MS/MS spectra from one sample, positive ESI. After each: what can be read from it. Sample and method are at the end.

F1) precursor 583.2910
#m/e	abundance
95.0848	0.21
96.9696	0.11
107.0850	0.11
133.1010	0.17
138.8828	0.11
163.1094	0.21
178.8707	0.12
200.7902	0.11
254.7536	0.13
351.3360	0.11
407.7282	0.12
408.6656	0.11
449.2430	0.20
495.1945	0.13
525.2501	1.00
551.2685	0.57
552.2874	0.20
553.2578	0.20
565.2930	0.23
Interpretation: By mass alone: 133.1010 C10H13+, 107.0850 C8H11+. No confident formula. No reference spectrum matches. Eluted at 21.2 min.

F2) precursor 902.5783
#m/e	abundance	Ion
72.0443	0.01
74.0599	0.05	C3H8NO+
79.0543	0.03
91.0540	0.04	C7H7+
93.0701	0.02
98.0601	0.06	C5H8NO+
102.0548	0.06	C4H8NO2+
105.0699	0.03
107.0858	0.01
116.0706	0.17	C5H10NO2+
117.0699	0.01
119.0860	0.02
121.1010	0.01
130.0499	0.59	C5H8NO3+
131.0854	0.04
134.0813	0.23	C5H12NO3+
137.9695	0.01
144.0657	1.00	C6H10NO3+
145.1014	0.02
146.0453	0.02
146.0819	0.03
157.1014	0.01
159.1170	0.02
162.0760	0.04
172.0609	0.02
184.0733	0.02
190.0712	0.60	C7H12NO5+
426.3088	0.02
Interpretation: Tentative composition C55H76N5O6+. This ion alone may not settle the call. Estimated probability 0.50. Eluted at 21.2 min.

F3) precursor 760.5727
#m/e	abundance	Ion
57.0697	0.12	C4H9+
67.0539	0.11	C5H7+
71.0853	0.12	C5H11+
72.0806	0.21	C4H10N+
79.0540	0.13	C6H7+
81.0697	0.17	C6H9+
85.1012	0.13	C6H13+
91.0541	0.31	C7H7+
93.0699	0.22	C7H9+
95.0854	0.24	C7H11+
104.1070	1.00	C5H14NO+
105.0697	0.21	C8H9+
107.0852	0.11	C8H11+
109.1013	0.14	C8H13+
117.0697	0.11	C9H9+
119.0857	0.25	C9H11+
131.0856	0.15	C10H11+
132.1024	0.13	C6H14NO2+
133.1010	0.13	C10H13+
160.0971	0.20	C7H14NO3+
192.1234	0.60	C8H18NO4+
232.1545	0.15	C11H22NO4+
285.2462	0.10	C20H31N+•
313.2739	0.26	C19H37O3+
458.3491	0.16	C25H48NO6+
486.3932	0.70	C31H52NO3+
487.3837	0.21
504.3331	0.30	C29H46NO6+
Interpretation: Likely formula C45H77NO8 ([M+H]+, ion C45H78NO8+). Estimated probability 0.72. Eluted at 20.5 min.

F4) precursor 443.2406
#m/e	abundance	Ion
69.0694	0.05	C5H9+
81.0696	0.07	C6H9+
83.0855	0.08	C6H11+
95.0851	0.09	C7H11+
107.0851	0.07	C8H11+
109.0647	0.05	C7H9O+
109.1009	0.07	C8H13+
121.1009	0.07	C9H13+
123.1168	0.05	C9H15+
133.1010	0.07	C10H13+
135.1168	0.08	C10H15+
157.1006	0.06	C12H13+
173.1318	0.04
183.0999	0.22	C8H16NaO3+
189.0151	0.09	C8H6NaO4+
189.1279	0.05	C13H17O+
199.1473	0.05	C15H19+
217.1196	0.08	C12H18NaO2+
255.1726	0.07	C16H24NaO+ (C8H12O5 lost)
301.1422	0.09	C16H22NaO4+ (C8H14O2 lost)
319.1523	1.00	C16H24NaO5+ (C8H12O lost)
331.1148	0.27	C16H20NaO6+ (C8H16 lost)
341.2480	0.05	C23H33O2+ (CH3NaO4 lost)
357.2047	0.41	C20H30NaO4+ (C4H6O2 lost)
379.3065	0.06
425.3016	0.04
443.2435	0.09	C24H36NaO6+ precursor
Interpretation: Likely formula C24H36O6 ([M+Na]+, ion C24H36NaO6+). Likely class: Benzene and substituted derivatives. Estimated probability 0.90. Eluted at 20.8 min.

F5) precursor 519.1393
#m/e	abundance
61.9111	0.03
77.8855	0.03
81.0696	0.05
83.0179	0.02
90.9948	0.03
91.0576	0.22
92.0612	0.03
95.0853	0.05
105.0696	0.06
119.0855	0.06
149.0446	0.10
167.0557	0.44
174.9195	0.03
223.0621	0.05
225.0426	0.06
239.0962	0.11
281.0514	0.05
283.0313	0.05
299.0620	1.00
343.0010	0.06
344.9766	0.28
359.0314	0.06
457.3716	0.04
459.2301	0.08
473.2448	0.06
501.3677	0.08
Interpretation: Likely siloxane background ion. Estimated probability 0.95. Eluted at 21.1 min.

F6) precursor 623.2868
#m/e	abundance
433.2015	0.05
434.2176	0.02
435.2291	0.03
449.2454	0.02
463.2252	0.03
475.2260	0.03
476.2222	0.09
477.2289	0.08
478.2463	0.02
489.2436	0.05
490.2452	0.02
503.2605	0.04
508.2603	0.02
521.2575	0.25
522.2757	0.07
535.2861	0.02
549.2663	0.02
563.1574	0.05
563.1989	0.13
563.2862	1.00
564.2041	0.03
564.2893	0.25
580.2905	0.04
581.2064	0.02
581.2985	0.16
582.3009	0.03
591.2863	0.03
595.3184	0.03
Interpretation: Tentative composition C36H39N4O6+. A better scan would help confirm this. Eluted at 21.1 min.

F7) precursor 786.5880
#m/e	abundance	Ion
67.0541	0.15	C5H7+
71.0854	0.15	C5H11+
72.0806	0.29	C4H10N+
79.0539	0.18	C6H7+
81.0696	0.21	C6H9+
85.1014	0.10	C6H13+
91.0542	0.23	C7H7+
93.0696	0.19	C7H9+
95.0854	0.27	C7H11+
104.1070	1.00	C5H14NO+
105.0698	0.19	C8H9+
109.1014	0.15	C8H13+
117.0698	0.14	C9H9+
119.0854	0.13	C9H11+
123.1173	0.10	C9H15+
131.0857	0.23	C10H11+
132.1023	0.14	C6H14NO2+
133.1017	0.12	C10H13+
145.1015	0.10	C11H13+
147.1173	0.10	C11H15+
160.0970	0.17	C7H14NO3+
192.1233	0.63	C8H18NO4+
211.2062	0.12	C14H27O+
458.3480	0.64	C25H48NO6+
459.3504	0.22
558.3972	0.18
559.4012	0.11	C34H55O6+
595.4935	0.10	C36H67O6+ (C11H13NO2 lost)
Interpretation: Tentative composition C47H80NO8+. Eluted at 20.6 min.

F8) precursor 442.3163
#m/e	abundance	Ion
57.0695	0.04
59.0490	0.08	C3H7O+
60.0713	0.01
71.0854	0.13	C5H11+
76.9418	0.02
81.0697	0.02
85.1011	0.11	C6H13+
87.0439	0.07	C4H7O2+
93.0699	0.02
107.0853	0.02
109.1017	0.02
117.0546	1.00	C5H9O3+
117.8582	0.01
121.0648	0.17	C8H9O+
135.0804	0.04
147.0803	0.04	C10H11O+
149.0960	0.03
161.0814	0.03
165.0913	0.10	C10H13O2+
176.8980	0.01
179.2175	0.02
197.1616	0.01
247.2055	0.14	C17H27O+ (C7H17NO5 lost)
291.2323	0.04	C19H31O2+ (C5H13NO4 lost)
410.9061	0.02
432.0045	0.05
Interpretation: [M+NH4]+ of C24H40O6; a weak lead is CCCCCCCCCc1ccc(OCCOCCOCCOCC(=O)OC)cc1 or something close to it. Estimated probability 0.52. Eluted at 20.4 min.
Candidates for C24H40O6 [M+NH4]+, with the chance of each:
CCCCCCCCCc1ccc(OCCOCCOCCOCC(=O)OC)cc1 0.43
CCCCCCC(C)(C)c1ccc(OCCOCCOCCOCC(=O)OC)cc1 (in silico) 0.04
not listed 0.53

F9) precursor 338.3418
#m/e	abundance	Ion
57.0697	0.23	C4H9+
69.0697	0.59	C5H9+
71.0854	0.35	C5H11+
81.0696	0.40	C6H9+
83.0853	0.83	C6H11+
85.1010	0.25	C6H13+
95.0854	0.59	C7H11+
97.0645	0.27	C6H9O+
97.1011	1.00	C7H13+
100.0755	0.37	C5H10NO+
107.0853	0.27	C8H11+
109.1012	0.46	C8H13+
111.0804	0.31	C7H11O+
111.1167	0.57	C8H15+
114.0913	0.48	C6H12NO+
121.1011	0.42	C9H13+
123.1169	0.29	C9H15+
125.0960	0.27	C8H13O+
128.1070	0.40	C7H14NO+
135.1169	0.60	C10H15+
139.1121	0.23	C9H15O+ (C13H29N lost)
142.1226	0.20	C8H16NO+ (C14H28 lost)
149.1325	0.49	C11H17+ (C11H27NO lost)
163.1480	0.32	C12H19+ (C10H25NO lost)
177.1643	0.19	C13H21+ (C9H23NO lost)
303.3049	0.49	C22H39+ (H2O + NH3 lost)
321.3148	0.33	C22H41O+ (NH3 lost)
338.3419	0.55	C22H44NO+ precursor
Interpretation: Likely formula C22H43NO ([M+H]+, ion C22H44NO+). Estimated probability 0.96. Eluted at 21.3 min.

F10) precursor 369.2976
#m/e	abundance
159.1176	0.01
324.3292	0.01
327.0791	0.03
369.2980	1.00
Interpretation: Tentative composition C20H42NaO4+. This ion alone may not settle the call. Eluted at 20.9 min.

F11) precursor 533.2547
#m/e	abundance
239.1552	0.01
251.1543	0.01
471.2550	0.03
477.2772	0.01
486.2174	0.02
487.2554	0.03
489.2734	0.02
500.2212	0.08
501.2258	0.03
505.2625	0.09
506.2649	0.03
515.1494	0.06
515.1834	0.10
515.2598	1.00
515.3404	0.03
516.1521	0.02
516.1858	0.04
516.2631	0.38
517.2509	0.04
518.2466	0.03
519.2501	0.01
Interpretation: Tentative composition C33H33N4O3+. A better scan would help confirm this. Much of the strong signal is not assigned to this ion. Eluted at 21.3 min.

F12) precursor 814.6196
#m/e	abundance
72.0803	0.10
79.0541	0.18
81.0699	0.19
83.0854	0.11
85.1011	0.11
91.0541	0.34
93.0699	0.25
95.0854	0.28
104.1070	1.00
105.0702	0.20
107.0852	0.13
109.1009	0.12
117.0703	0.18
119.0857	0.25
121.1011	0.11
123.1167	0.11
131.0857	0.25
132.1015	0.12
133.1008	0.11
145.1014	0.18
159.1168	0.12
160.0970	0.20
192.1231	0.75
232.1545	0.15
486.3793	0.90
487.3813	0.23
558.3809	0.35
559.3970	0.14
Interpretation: By mass alone: 160.0970 C7H14NO3+, 159.1168 C12H15+, 145.1014 C11H13+, 133.1008 C10H13+, 131.0857 C10H11+, 123.1167 C9H15+, 121.1011 C9H13+, 119.0857 C9H11+, 117.0703 C9H9+, 109.1009 C8H13+, 107.0852 C8H11+, 105.0702 C8H9+, 104.1070 C5H14NO+, 95.0854 C7H11+, 93.0699 C7H9+, 91.0541 C7H7+, 85.1011 C6H13+, 83.0854 C6H11+, 81.0699 C6H9+, 79.0541 C6H7+, 72.0803 C4H10N+. No confident formula. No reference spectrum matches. Eluted at 21.0 min.

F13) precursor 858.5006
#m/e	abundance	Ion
79.0541	0.22	C6H7+
91.0542	0.28	C7H7+
93.0698	0.25	C7H9+
95.0856	0.24	C7H11+
100.1121	0.95	C6H14N+
105.0698	0.34	C8H9+
107.0855	0.27	C8H11+
119.0856	0.22	C9H11+
131.0859	0.27	C10H11+
133.1013	0.43	C10H13+
137.0960	0.21	C9H13O+
139.0752	0.42	C8H11O2+
144.1022	0.81	C7H14NO2+
145.1009	0.27	C11H13+
149.0964	0.41	C10H13O+
159.1176	0.22	C12H15+
162.1128	0.31	C7H16NO3+
165.0912	0.25	C10H13O2+
167.1069	0.23	C10H15O2+
177.0914	0.37	C11H13O2+
191.1075	0.24	C12H15O2+
195.1022	0.78	C11H15O3+
213.1126	0.81	C11H17O4+
257.1545	0.23	C17H21O2+
335.1506	0.22	C21H21NO3+•
529.3733	0.42	C29H53O8+
546.3790	0.58	C32H52NO6+
547.3831	1.00	C29H55O9+
Interpretation: Tentative composition C47H72NO13+. Estimated probability 0.89. Eluted at 20.5 min.

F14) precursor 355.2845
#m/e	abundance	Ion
67.0541	0.27	C5H7+
69.0698	0.62	C5H9+
81.0698	0.66	C6H9+
83.0855	0.74	C6H11+
91.0580	0.27
93.0700	0.21	C7H9+
95.0855	1.00	C7H11+
97.0648	0.18	C6H9O+
97.1012	0.70	C7H13+
105.0699	0.24	C8H9+
107.0854	0.27	C8H11+
109.1012	0.81	C8H13+
111.1169	0.25	C8H15+
119.0857	0.41	C9H11+
121.1014	0.39	C9H13+
123.1170	0.44	C9H15+
133.1014	0.64	C10H13+
135.1169	0.30	C10H15+
137.0966	0.22	C9H13O+
137.1329	0.22	C10H17+
147.1171	0.55	C11H15+
149.1329	0.25	C11H17+
151.1122	0.25	C10H15O+
161.1331	0.36	C12H17+ (C9H22O4 lost)
163.1485	0.26	C12H19+ (C9H20O4 lost)
175.1485	0.30	C13H19+ (C8H20O4 lost)
245.2270	0.68	C18H29+ (C3H10O4 lost)
263.2375	0.21	C18H31O+ (C3H8O3 lost)
Interpretation: Likely formula C21H38O4 ([M+H]+, ion C21H39O4+). Estimated probability 0.94. Eluted at 21.2 min.

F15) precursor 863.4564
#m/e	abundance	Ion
57.9405	0.08
87.0751	0.08
142.8329	0.08
153.0417	0.08
192.8590	0.08
365.1626	0.16
393.1594	0.21	C13H29O13+
394.1611	0.09
395.2184	0.42	C23H32NaO4+
396.2317	0.22
396.8423	0.08
437.4736	0.08
442.3644	0.13
504.7298	0.08
521.3043	0.31	C34H42NaO3+
522.3073	0.20
549.1264	0.08
561.8906	0.08
604.4738	0.08
649.5077	0.08
689.8454	0.08
693.4299	0.28
694.4388	0.39
735.4759	0.08
736.4504	0.15	C42H65NaO9+•
737.4318	0.34
738.3016	0.23
738.4338	1.00
Interpretation: Likely formula C47H68O13 ([M+Na]+, ion C47H68NaO13+). This ion alone may not settle the call. Estimated probability 0.89. Eluted at 21.0 min.

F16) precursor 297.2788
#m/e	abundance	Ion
57.0698	0.20	C4H9+
67.0541	0.16	C5H7+
69.0698	0.68	C5H9+
71.0854	0.28	C5H11+
81.0698	0.55	C6H9+
83.0854	0.83	C6H11+
85.1011	0.26	C6H13+
93.0698	0.35	C7H9+
95.0855	0.80	C7H11+
97.0648	0.33	C6H9O+
97.1011	1.00	C7H13+
107.0855	0.45	C8H11+ (C11H26O2 lost)
109.1012	0.55	C8H13+ (C11H24O2 lost)
111.0805	0.28	C7H11O+ (C12H26O lost)
111.1168	0.47	C8H15+ (C11H22O2 lost)
121.1013	0.73	C9H13+ (C10H24O2 lost)
123.1169	0.30	C9H15+ (C10H22O2 lost)
125.0962	0.30	C8H13O+ (C11H24O lost)
135.1170	0.94	C10H15+ (C9H22O2 lost)
137.1326	0.13	C10H17+ (C9H20O2 lost)
139.1120	0.24	C9H15O+ (C10H22O lost)
149.1327	0.74	C11H17+ (C8H20O2 lost)
153.1276	0.17	C10H17O+ (C9H20O lost)
163.1484	0.47	C12H19+ (C7H18O2 lost)
177.1641	0.31
191.1798	0.22
247.2423	0.78	C18H31+ (CH6O2 lost)
265.2529	0.50	C18H33O+ (CH4O lost)
Interpretation: Tentatively the lipid FA 18:1 methyl ester (C19H36O2, [M+H]+). Estimated probability 0.64. Eluted at 20.8 min.

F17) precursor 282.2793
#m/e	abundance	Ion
57.0698	0.19	C4H9+
69.0698	0.56	C5H9+
71.0854	0.28	C5H11+
81.0698	0.38	C6H9+
83.0854	0.87	C6H11+ (C12H25NO lost)
85.1011	0.19	C6H13+ (C12H23NO lost)
95.0854	0.51	C7H11+ (C11H25NO lost)
97.0647	0.27	C6H9O+ (C12H27N lost)
97.1011	1.00	C7H13+ (C11H23NO lost)
100.0756	0.46	C5H10NO+ (C13H26 lost)
107.0855	0.23	C8H11+ (C10H25NO lost)
109.1012	0.44	C8H13+ (C10H23NO lost)
111.0804	0.34	C7H11O+ (C11H25N lost)
111.1168	0.55	C8H15+ (C10H21NO lost)
114.0913	0.58	C6H12NO+ (C12H24 lost)
121.1012	0.47	C9H13+ (C9H23NO lost)
123.1169	0.24	C9H15+ (C9H21NO lost)
125.0961	0.28	C8H13O+ (C10H23N lost)
128.1071	0.34	C7H14NO+ (C11H22 lost)
135.1170	0.60	C10H15+ (C8H21NO lost)
139.1118	0.23	C9H15O+ (C9H21N lost)
142.1227	0.22	C8H16NO+ (C10H20 lost)
149.1326	0.53	C11H17+ (C7H19NO lost)
163.1484	0.30
177.1640	0.20
247.2424	0.71	C18H31+ (H2O + NH3 lost)
265.2528	0.45	C18H33O+ (NH3 lost)
282.2794	0.85	C18H36NO+ precursor
Interpretation: Tentatively the lipid FA 18:1 amide (C18H35NO, [M+H]+). Estimated probability 0.52. Eluted at 20.7 min.

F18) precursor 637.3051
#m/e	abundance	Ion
50.9209	0.04
58.9834	0.04
77.0804	0.05
109.9310	0.05
128.1076	0.06
136.9518	0.04
147.1164	0.18	C11H15+
165.9644	0.05
239.0463	0.15	C11H12O4P+
257.1883	0.05
327.2944	0.05
337.0247	1.00	C11H15O8P2+
377.7103	0.06
393.0865	0.51	C15H23O8P2+
449.9430	0.05
469.1249	0.18
525.1794	0.38	C25H35O8P2+ (C8H16 lost)
581.2452	0.22	C29H43O8P2+ (C4H8 lost)
Interpretation: Tentatively CC(C)(C)c1ccc(OP2(=O)OCC3(CO2)COP(=O)(Oc2ccc(C(C)(C)C)cc2C(C)(C)C)OC3)c(C(C)(C)C)c1 (C33H50O8P2, [M+H]+). Estimated probability 0.62. Eluted at 20.9 min.
Candidates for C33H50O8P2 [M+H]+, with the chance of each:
CC(C)(C)c1ccc(OP2(=O)OCC3(CO2)COP(=O)(Oc2ccc(C(C)(C)C)cc2C(C)(C)C)OC3)c(C(C)(C)C)c1 0.62
not listed 0.38

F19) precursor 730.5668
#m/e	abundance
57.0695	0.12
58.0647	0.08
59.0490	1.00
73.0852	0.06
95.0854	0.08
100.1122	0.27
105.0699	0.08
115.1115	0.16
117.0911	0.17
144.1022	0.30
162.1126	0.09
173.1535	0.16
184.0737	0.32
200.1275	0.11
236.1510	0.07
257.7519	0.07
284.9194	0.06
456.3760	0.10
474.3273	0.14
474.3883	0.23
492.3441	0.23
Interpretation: By mass alone: 173.1535 C10H21O2+, 162.1126 C7H16NO3+, 144.1022 C7H14NO2+, 117.0911 C6H13O2+, 115.1115 C7H15O+, 105.0699 C8H9+, 100.1122 C6H14N+, 95.0854 C7H11+, 59.0490 C3H7O+, 58.0647 C3H8N+, 57.0695 C4H9+. No confident formula. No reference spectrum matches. Eluted at 20.5 min.

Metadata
Source given for the study: environmental samples
Mass spectrometer: Q Exactive
Preparation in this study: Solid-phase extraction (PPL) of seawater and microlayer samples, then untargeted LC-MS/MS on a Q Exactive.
Setting: seaspray mesocosm
Material: total organic matter
Extract: solid-phase extraction (PPL)
Title: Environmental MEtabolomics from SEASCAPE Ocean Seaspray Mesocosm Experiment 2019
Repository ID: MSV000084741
